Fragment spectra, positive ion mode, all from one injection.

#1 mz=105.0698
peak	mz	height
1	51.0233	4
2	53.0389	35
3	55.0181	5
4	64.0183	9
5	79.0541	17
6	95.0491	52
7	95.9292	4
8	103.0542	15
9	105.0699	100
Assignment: Ion formula C8H9+; adduct and structure open. It comes off at 532 s.

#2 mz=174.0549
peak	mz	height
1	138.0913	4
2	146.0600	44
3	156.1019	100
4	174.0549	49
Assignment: Ion C10H8NO2+, likely [M+H]+ of C10H7NO2; structure open. Much of the strong signal is not assigned to this ion. It comes off at 533 s.

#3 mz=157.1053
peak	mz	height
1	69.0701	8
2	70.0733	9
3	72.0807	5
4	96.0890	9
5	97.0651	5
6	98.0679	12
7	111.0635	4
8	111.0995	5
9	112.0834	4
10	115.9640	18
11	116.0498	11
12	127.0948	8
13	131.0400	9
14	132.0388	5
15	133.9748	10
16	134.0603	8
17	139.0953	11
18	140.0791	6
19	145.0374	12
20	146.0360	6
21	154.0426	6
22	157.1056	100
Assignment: Tentative composition C8H14NO2+. What was isolated is the M+1 isotope of that ion. It comes off at 533 s.

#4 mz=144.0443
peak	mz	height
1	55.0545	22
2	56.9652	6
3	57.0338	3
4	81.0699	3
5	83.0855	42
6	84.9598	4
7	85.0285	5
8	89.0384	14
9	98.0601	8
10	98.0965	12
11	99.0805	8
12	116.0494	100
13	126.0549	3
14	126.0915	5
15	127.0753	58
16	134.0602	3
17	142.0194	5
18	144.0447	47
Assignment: Ion C9H6NO+, likely [M+H]+ of C9H5NO; structure open. It comes off at 533 s.

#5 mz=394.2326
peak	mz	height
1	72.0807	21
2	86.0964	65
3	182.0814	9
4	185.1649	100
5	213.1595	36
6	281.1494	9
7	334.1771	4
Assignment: Tentatively Leu-Val-Tyr, CC(C)CC(N)C(=O)NC(C(=O)NC(Cc1ccc(O)cc1)C(=O)O)C(C)C or a related isomer (C20H31N3O5, [M+H]+). (p = 0.52). It comes off at 535 s.
Peak assignments: m/z 281.1494 C14H21N2O4+; m/z 213.1595 C11H21N2O2+; m/z 185.1649 C10H21N2O+; m/z 182.0814 C9H12NO3+; m/z 86.0964 C5H12N+; m/z 72.0807 C4H10N+
Ranked candidates for C20H31N3O5 [M+H]+: Leu-Val-Tyr, CC(C)CC(N)C(=O)NC(C(=O)NC(Cc1ccc(O)cc1)C(=O)O)C(C)C, p=0.41; Ile-Val-Tyr, CCC(C)C(N)C(=O)NC(C(=O)NC(Cc1ccc(O)cc1)C(=O)O)C(C)C, p=0.12; other, p=0.47

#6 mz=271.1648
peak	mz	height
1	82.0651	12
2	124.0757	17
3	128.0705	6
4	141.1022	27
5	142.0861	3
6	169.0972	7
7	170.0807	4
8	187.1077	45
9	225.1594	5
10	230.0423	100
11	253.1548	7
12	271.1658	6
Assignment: Tentative composition C13H23N2O4+. Likely class: Carboxylic acids and derivatives. (p = 0.68). It comes off at 535 s.
Peak assignments: m/z 271.1658 precursor; m/z 253.1548 C13H21N2O3+ loss of H2O; m/z 225.1594 C12H21N2O2+ loss of CH2O2; m/z 187.1077 C8H15N2O3+ loss of C5H8O; m/z 169.0972 C8H13N2O2+; m/z 141.1022 C7H13N2O+; m/z 128.0705 C6H10NO2+; m/z 124.0757 C7H10NO+; m/z 82.0651 C5H8N+

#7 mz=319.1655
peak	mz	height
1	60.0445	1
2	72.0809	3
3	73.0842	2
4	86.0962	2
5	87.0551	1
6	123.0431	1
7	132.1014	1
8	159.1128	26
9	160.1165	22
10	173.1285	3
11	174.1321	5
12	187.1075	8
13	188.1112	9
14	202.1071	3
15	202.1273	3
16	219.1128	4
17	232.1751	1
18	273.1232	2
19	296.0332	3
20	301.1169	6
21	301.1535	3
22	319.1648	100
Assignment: Small ions: 173.1285 C8H17N2O2+, 159.1128 C7H15N2O2+, 87.0551 C3H7N2O+, 86.0962 C5H12N+, 72.0809 C4H10N+, 60.0445 C2H6NO+. It comes off at 535 s.

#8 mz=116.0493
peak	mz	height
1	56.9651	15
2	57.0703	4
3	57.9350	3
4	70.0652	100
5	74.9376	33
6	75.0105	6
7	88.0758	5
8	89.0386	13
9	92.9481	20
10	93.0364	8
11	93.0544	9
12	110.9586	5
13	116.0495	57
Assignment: Ion formula C8H6N+; adduct and structure open. Possibly formed in the source. Much of the strong signal is not assigned to this ion. It comes off at 535 s.

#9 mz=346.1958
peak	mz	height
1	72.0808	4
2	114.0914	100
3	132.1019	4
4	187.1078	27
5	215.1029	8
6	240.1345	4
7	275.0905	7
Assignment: Tentative composition C15H28N3O6+. This scan alone may not settle the call. (p = 0.72). It comes off at 537 s.
Peak assignments: m/z 215.1029 C9H15N2O4+; m/z 187.1078 C8H15N2O3+; m/z 132.1019 C6H14NO2+; m/z 114.0914 C6H12NO+

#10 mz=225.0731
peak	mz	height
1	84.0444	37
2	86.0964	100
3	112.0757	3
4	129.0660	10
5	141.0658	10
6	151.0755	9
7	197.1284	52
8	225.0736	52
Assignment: Small ions: 129.0660 C5H9N2O2+, 84.0444 C4H6NO+. Possible markers: 84.0444 (glutamate or glutamine fragment). It comes off at 540 s.

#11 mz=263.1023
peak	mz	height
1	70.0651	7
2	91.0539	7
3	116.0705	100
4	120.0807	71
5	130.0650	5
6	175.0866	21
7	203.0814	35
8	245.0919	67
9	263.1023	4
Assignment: Tentatively O=C(O)CC1NC(=O)C(Cc2ccccc2)NC1=O or a related isomer (C13H14N2O4, [M+H]+). (p = 0.66). It comes off at 540 s.
Peak assignments: m/z 263.1023 precursor; m/z 245.0919 C13H13N2O3+ loss of H2O; m/z 203.0814 C11H11N2O2+ loss of C2H4O2; m/z 175.0866 C10H11N2O+ loss of C3H4O3; m/z 130.0650 C9H8N+; m/z 120.0807 C8H10N+; m/z 116.0705 C5H10NO2+; m/z 91.0539 C7H7+; m/z 70.0651 C4H8N+
Ranked candidates for C13H14N2O4 [M+H]+: O=C(O)CC1NC(=O)C(Cc2ccccc2)NC1=O, p=0.66; 6-amino-3-benzyl-1,4-oxazocane-2,5,8-trione, NC1CC(=O)OC(=O)C(Cc2ccccc2)NC1=O, p=0.06; other, p=0.28

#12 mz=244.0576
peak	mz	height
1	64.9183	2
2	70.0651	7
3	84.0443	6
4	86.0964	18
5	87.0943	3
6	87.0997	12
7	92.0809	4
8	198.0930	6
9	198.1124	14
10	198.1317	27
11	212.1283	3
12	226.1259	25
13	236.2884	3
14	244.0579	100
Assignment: Ion formula C11H11NNaO4+; adduct and structure open. This ion alone may not settle the call. It comes off at 540 s.

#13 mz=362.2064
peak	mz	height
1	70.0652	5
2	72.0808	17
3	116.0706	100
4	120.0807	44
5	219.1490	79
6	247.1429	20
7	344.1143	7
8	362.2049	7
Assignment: Tentatively Phe-Val-Pro, CC(C)C(NC(=O)C(N)Cc1ccccc1)C(=O)N1CCCC1C(=O)O or a related isomer (C19H27N3O4, [M+H]+). (p = 0.51). It comes off at 543 s.
Peak assignments: m/z 362.2049 precursor; m/z 219.1490 C13H19N2O+; m/z 120.0807 C8H10N+; m/z 116.0706 C5H10NO2+; m/z 72.0808 C4H10N+; m/z 70.0652 C4H8N+
Ranked candidates for C19H27N3O4 [M+H]+: Phe-Val-Pro, CC(C)C(NC(=O)C(N)Cc1ccccc1)C(=O)N1CCCC1C(=O)O, p=0.09; Val-Phe-Pro, CC(C)C(N)C(=O)NC(Cc1ccccc1)C(=O)N1CCCC1C(=O)O, p=0.07; other, p=0.84

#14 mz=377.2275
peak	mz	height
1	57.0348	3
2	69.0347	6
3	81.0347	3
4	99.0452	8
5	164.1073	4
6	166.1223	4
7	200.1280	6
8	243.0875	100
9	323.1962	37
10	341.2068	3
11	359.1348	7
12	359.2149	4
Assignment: Tentative composition C17H33N2O7+. This scan alone may not settle the call. It comes off at 544 s.

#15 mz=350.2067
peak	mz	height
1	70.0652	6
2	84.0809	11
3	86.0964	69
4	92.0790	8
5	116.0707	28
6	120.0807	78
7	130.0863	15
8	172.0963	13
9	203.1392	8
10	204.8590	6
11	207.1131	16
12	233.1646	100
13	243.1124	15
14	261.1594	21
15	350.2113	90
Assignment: Candidate ion formulas, none certain: C18H28N3O4+ (86% of fragment height). The first would be C18H27N3O4 as [M+H]+. Under C18H28N3O4+: assigned ions: 261.1594 C15H21N2O2+, 233.1646 C14H21N2O+, 207.1131 C11H15N2O2+, 203.1392 C9H19N2O3+, 172.0963 C8H14NO3+, 130.0863 C6H12NO2+, 120.0807 C8H10N+, 116.0707 C5H10NO2+, 86.0964 C5H12N+, 84.0809 C5H10N+, 70.0652 C4H8N+. It comes off at 546 s.

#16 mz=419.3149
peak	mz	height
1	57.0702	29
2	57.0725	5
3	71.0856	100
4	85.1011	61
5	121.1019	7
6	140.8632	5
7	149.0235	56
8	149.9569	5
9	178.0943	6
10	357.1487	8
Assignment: Ion C26H43O4+, likely [M+H]+ of C26H42O4; structure open. (p = 0.96). It comes off at 546 s.
Peak assignments: m/z 149.0235 C8H5O3+; m/z 121.1019 C9H13+; m/z 85.1011 C6H13+; m/z 71.0856 C5H11+; m/z 57.0702 C4H9+
Ranked candidates for C26H42O4 [M+H]+: Diisononyl phthalate, CC(C)CCCCCCOC(=O)c1ccccc1C(=O)OCCCCCCC(C)C, p=0.30; Bis(3,5,5-trimethylhexyl) phthalate, CC(CCOC(=O)c1ccccc1C(=O)OCCC(C)CC(C)(C)C)CC(C)(C)C, p=0.05; bis(2,4-dimethylheptyl) benzene-1,2-dicarboxylate, CCCC(C)CC(C)COC(=O)c1ccccc1C(=O)OCC(C)CC(C)CCC, p=0.03; other, p=0.62

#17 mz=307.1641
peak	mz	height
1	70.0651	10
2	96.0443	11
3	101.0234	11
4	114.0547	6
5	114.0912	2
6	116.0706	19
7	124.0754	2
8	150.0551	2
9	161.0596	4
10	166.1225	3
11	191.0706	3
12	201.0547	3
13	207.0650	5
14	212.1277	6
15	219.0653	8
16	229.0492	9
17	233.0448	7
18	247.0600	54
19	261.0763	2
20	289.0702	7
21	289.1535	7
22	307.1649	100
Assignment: Mass differences fit H2O to 289.1535. Small ions: 116.0706 C5H10NO2+, 114.0547 C5H8NO2+, 101.0234 C4H5O3+, 96.0443 C5H6NO+, 70.0651 C4H8N+. Possible markers: 70.0651 (proline immonium). It comes off at 546 s.

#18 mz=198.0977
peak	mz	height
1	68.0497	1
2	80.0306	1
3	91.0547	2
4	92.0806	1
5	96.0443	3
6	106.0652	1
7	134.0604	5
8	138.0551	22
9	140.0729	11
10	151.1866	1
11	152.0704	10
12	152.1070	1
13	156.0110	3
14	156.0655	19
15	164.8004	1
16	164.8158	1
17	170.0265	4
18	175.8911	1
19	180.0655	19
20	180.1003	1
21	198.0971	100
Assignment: Small ions: 152.0704 C8H10NO2+. It comes off at 547 s.

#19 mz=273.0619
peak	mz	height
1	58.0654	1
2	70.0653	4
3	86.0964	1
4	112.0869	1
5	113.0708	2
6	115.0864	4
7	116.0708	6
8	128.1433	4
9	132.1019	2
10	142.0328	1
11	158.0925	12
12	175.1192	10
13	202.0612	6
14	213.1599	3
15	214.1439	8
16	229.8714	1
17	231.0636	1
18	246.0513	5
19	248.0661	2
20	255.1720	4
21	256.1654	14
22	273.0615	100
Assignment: Mass differences fit HCN to 246.0513. Small ions: 116.0708 C5H10NO2+, 115.0864 C5H11N2O+, 113.0708 C5H9N2O+, 86.0964 C5H12N+, 70.0653 C4H8N+, 58.0654 C3H8N+. Possible markers: 70.0653 (proline immonium). It comes off at 547 s.

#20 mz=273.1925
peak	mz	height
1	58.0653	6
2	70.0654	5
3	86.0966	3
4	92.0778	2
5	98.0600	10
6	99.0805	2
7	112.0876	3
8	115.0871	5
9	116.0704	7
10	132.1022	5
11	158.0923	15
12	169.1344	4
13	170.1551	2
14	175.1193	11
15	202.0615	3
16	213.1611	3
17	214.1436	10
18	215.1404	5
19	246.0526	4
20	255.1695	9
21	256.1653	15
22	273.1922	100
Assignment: Tentatively Arg-C6:0, CCCCCC(=O)NC(CCCNC(=N)N)C(=O)O or a related isomer (C12H24N4O3, [M+H]+). The candidate was generated in silico. (p = 0.61). It comes off at 548 s.
Peak assignments: m/z 273.1922 precursor; m/z 256.1653 C12H22N3O3+ loss of NH3; m/z 214.1436 C11H20NO3+ loss of CH5N3; m/z 175.1193 C6H15N4O2+ loss of C6H10O; m/z 169.1344 C9H17N2O+; m/z 158.0923 C6H12N3O2+; m/z 132.1022 C6H14NO2+; m/z 116.0704 C5H10NO2+; m/z 115.0871 C5H11N2O+; m/z 112.0876 C5H10N3+; m/z 99.0805 C6H11O+; m/z 98.0600 C5H8NO+; m/z 86.0966 C5H12N+; m/z 70.0654 C4H8N+; m/z 58.0653 C3H8N+
Ranked candidates for C12H24N4O3 [M+H]+: Arg-C6:0, CCCCCC(=O)NC(CCCNC(=N)N)C(=O)O (in silico), p=0.61; other, p=0.39

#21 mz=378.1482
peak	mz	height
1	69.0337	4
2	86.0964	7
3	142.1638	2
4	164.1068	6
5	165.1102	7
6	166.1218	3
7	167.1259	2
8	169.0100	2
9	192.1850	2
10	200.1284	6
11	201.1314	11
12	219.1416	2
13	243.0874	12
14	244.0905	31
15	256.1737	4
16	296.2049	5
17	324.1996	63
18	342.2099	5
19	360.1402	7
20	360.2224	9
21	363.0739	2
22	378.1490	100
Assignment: Tentative composition C17H21N4O6+. What was isolated is the M+1 isotope of that ion. It comes off at 548 s.

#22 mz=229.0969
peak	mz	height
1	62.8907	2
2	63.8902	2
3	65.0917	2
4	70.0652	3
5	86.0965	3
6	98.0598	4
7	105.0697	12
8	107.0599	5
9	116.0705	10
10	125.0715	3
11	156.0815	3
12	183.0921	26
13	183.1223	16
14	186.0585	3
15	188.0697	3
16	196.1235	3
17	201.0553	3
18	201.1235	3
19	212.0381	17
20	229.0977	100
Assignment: Tentative composition C13H13N2O2+. (p = 0.80). It comes off at 549 s.
Peak assignments: m/z 229.0977 precursor; m/z 188.0697 C11H10NO2+ loss of C2H3N; m/z 183.0921 C12H11N2+ loss of CH2O2; m/z 156.0815 C11H10N+ loss of C2H3NO2; m/z 125.0715 C6H9N2O+; m/z 107.0599 C6H7N2+; m/z 105.0697 C8H9+; m/z 98.0598 C5H8NO+; m/z 70.0652 C4H8N+

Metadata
Sample origin: Homo sapiens
Sample metadata: material: stool; extract: lyophilized; method: LC-MS/MS positive, data-dependent MS2 setting IE1; treatment: omnivore diet
Data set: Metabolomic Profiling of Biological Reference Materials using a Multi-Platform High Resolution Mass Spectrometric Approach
